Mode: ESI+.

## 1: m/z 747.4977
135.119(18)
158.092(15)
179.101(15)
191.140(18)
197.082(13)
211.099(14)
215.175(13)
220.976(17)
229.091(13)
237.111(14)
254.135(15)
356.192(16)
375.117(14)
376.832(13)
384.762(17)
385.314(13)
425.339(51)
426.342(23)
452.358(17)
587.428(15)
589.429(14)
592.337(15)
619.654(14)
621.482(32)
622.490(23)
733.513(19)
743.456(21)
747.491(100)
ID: Best ion formula, uncertain: C41H73NaO8P+. This ion alone may not settle the call. RT 629 s.

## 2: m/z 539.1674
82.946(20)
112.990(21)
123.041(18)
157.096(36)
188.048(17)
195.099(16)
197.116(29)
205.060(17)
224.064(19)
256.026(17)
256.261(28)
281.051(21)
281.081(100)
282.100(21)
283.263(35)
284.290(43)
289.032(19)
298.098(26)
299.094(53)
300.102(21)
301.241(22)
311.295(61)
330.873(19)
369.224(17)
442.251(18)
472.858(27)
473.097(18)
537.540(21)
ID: Ion formula C30H28NaO8+; adduct and structure open. This scan alone may not settle the call. Much of the strong signal is not assigned to this ion. RT 629 s.

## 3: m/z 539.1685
80.948(10)
144.992(10)
147.049(8)
149.137(7)
152.073(8)
152.996(7)
153.167(7)
158.063(8)
180.074(7)
255.111(7)
256.257(13)
259.089(10)
277.143(7) (C16H21O4+)
279.117(7) (C22H15+)
281.080(100) (C15H14NaO4+)
282.084(12)
282.277(13)
283.081(7) (C13H15O7+)
283.278(7)
286.014(7)
296.176(8)
299.095(15)
300.093(13)
301.094(7)
323.146(11)
328.966(7)
507.496(10)
537.360(7)
ID: Best ion formula, uncertain: C30H28NaO8+. (p = 0.84). RT 630 s.

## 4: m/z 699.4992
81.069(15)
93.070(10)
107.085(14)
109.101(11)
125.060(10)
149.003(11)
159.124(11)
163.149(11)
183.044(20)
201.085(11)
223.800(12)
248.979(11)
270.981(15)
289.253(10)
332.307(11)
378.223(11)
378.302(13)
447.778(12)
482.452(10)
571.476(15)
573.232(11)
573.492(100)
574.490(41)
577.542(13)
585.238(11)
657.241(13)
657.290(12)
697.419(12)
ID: Best ion formula, uncertain: C39H72O8P+. This scan alone may not settle the call. RT 630 s.

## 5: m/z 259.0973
128.061(1)
161.058(1)
171.083(1)
173.060(1) (C11H9O2+ (loss of C4H6O2))
177.055(1) (C10H9O3+ (loss of C5H6O))
184.053(1)
189.056(4) (C11H9O3+ (loss of C4H6O))
193.052(1)
200.046(1)
201.056(4)
202.027(1)
203.033(2) (C11H7O4+ (loss of C4H8))
205.050(9) (C11H9O4+ (loss of C4H6))
206.051(2)
213.053(1)
216.040(1)
217.050(4) (C12H9O4+ (loss of C3H6))
217.088(4)
226.065(1)
227.070(7) (C14H11O3+ (loss of CH4O))
228.078(1)
229.049(21) (C13H9O4+ (loss of C2H6))
230.053(3)
231.067(1)
242.091(1)
243.068(3)
244.072(4)
259.098(100) (C15H15O4+ precursor)
ID: Ion C15H15O4+, likely [M+H]+ of C15H14O4; structure open. (p = 0.90). RT 631 s.
Structure candidates for C15H14O4 [M+H]+, most likely first: Xanthoxyletin, COc1c2c(cc3oc(=O)ccc13)OC(C)(C)C=C2 0.24; 5-Methoxyseselin, COc1cc2c(c3oc(=O)ccc13)C=CC(C)(C)O2 0.07; none of these 0.69

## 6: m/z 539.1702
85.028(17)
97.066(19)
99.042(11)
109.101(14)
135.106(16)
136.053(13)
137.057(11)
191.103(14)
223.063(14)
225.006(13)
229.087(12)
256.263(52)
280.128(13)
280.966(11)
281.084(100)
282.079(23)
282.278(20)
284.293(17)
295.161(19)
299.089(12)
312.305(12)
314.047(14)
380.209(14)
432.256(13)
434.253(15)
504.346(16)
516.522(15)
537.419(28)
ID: Best ion formula, uncertain: C30H28NaO8+. This scan alone may not settle the call. Much of the strong signal is not assigned to this ion. RT 631 s.

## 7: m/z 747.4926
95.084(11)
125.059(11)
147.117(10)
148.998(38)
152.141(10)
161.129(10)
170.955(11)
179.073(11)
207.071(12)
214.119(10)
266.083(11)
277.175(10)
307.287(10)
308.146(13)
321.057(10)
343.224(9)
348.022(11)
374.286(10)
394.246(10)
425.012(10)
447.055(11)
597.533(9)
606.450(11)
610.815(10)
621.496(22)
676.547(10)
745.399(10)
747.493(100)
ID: Ion formula C41H73NaO8P+; adduct and structure open. This ion alone may not settle the call. RT 632 s.

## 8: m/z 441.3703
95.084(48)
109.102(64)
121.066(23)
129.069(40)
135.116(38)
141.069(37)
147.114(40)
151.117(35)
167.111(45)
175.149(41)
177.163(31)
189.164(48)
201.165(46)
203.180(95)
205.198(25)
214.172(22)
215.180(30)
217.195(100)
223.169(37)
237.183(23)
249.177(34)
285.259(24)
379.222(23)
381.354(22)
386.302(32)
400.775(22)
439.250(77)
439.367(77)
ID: Small ions: 129.069 C10H9+, 109.102 C8H13+. RT 633 s.

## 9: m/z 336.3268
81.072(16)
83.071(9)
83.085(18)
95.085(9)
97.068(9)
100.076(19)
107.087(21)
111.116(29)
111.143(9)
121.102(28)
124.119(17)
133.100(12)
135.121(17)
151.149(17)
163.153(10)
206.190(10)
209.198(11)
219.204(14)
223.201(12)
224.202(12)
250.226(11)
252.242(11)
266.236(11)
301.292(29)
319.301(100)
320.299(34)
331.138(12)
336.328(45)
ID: Best ion formula, uncertain: C22H42NO+. RT 634 s.

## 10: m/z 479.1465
111.976(4)
178.056(4)
181.085(4)
194.096(4)
214.054(4)
214.084(4)
215.016(4)
227.076(5)
235.133(8)
237.102(8)
251.069(100) (C14H12NaO3+)
251.125(9)
252.075(16) (C14H13NaO3+•)
253.075(4)
263.020(4)
269.083(21)
270.084(7)
271.114(5)
295.150(4)
321.169(4)
348.262(4)
349.231(5)
365.232(4)
389.231(4)
441.385(4)
456.869(4)
463.387(4)
477.327(6)
ID: Best ion formula, uncertain: C28H24NaO6+. (p = 0.51). RT 634 s.

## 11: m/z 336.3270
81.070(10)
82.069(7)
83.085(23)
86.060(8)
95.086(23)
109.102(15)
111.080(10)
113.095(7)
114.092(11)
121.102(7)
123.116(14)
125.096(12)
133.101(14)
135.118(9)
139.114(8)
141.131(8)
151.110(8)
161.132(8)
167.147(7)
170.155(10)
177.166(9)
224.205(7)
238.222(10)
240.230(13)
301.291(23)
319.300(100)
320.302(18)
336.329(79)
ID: Neutral losses: NH3 to 319.300. Ranked ion formulas (unconfirmed): C22H42NO+ (score 0.81, explains 52%). If right, neutral C22H41NO, [M+H]+. If C22H42NO+: peaks explained: 319.300 C22H39O+, 170.155 C10H20NO+, 161.132 C12H17+, 133.101 C10H13+, 125.096 C8H13O+, 123.116 C9H15+, 121.102 C9H13+, 114.092 C6H12NO+, 111.080 C7H11O+, 109.102 C8H13+, 95.086 C7H11+, 86.060 C4H8NO+, 83.085 C6H11+, 81.070 C6H9+. RT 634 s.

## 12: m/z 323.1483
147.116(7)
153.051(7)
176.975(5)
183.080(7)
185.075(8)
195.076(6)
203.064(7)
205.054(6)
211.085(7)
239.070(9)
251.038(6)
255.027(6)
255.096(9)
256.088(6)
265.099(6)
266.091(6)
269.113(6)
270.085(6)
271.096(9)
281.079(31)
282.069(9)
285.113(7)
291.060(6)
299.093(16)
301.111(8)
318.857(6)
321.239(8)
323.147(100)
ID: Neutral losses: C6H8O6 to 147.116. RT 636 s.

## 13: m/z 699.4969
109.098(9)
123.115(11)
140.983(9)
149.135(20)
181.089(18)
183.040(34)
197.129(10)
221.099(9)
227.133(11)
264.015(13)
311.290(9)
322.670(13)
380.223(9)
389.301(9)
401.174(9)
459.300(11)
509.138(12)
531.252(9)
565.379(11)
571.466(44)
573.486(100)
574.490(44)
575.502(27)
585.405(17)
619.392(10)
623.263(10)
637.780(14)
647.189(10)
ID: Ion C39H72O8P+, likely [M+H]+ of C39H71O8P; structure open. RT 637 s.

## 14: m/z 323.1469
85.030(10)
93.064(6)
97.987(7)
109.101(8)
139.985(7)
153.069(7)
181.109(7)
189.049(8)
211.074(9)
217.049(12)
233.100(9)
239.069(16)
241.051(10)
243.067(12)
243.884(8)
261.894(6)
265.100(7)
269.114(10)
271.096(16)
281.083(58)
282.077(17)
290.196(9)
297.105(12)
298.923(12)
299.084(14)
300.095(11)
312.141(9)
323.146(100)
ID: Neutral losses: 3 H2O to 269.114. Small ions: 109.101 C8H13+. RT 638 s.

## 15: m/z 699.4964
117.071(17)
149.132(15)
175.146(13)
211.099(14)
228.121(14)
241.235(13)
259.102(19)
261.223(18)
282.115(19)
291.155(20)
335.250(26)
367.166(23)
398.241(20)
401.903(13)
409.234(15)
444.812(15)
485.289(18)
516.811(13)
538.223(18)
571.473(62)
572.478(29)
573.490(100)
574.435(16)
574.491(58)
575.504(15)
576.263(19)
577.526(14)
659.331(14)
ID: [M+H]+ of C39H71O8P; probably CCCCCC=CCC=CCCCCCCCC(=O)OC(COC(=O)CCCCCCCC=CCCCCCC)COP(=O)(O)OCC or a near isomer. RT 638 s.

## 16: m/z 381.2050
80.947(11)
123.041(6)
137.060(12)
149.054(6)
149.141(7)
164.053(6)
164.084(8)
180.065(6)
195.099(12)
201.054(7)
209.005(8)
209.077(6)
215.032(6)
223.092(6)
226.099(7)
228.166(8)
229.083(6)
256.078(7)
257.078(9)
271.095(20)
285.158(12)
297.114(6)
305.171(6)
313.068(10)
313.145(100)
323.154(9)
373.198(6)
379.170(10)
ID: Best ion formula, uncertain: C24H29O4+. This scan alone may not settle the call. RT 639 s.

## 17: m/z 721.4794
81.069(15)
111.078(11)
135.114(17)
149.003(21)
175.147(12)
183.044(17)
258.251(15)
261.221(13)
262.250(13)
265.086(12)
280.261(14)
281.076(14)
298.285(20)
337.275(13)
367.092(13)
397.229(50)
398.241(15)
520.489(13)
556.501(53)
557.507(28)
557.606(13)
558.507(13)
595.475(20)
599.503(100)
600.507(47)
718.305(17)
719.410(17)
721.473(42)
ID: Best ion formula, uncertain: C41H70O8P+. This scan alone may not settle the call. RT 639 s.

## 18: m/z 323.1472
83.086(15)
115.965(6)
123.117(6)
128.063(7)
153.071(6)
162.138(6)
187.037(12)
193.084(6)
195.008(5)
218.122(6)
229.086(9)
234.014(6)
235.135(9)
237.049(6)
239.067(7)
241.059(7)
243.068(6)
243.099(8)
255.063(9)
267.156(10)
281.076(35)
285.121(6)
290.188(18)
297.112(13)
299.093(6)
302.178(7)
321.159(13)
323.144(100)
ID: Small ions: 123.117 C9H15+, 83.086 C6H11+. RT 641 s.

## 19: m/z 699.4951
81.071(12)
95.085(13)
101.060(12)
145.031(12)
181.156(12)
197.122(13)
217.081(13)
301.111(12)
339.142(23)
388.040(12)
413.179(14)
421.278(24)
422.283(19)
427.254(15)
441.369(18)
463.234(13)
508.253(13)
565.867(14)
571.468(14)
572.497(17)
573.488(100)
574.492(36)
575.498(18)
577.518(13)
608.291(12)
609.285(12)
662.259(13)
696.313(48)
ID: Ion formula C39H72O8P+; adduct and structure open. This scan alone may not settle the call. RT 641 s.

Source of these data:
Organism: Citrus sinensis
Acquired on: maXis 4G
Preparation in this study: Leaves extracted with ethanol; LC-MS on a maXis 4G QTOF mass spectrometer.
Material: leaf
Method: maXis 4G LC-MS
Extract: ethanol
Title: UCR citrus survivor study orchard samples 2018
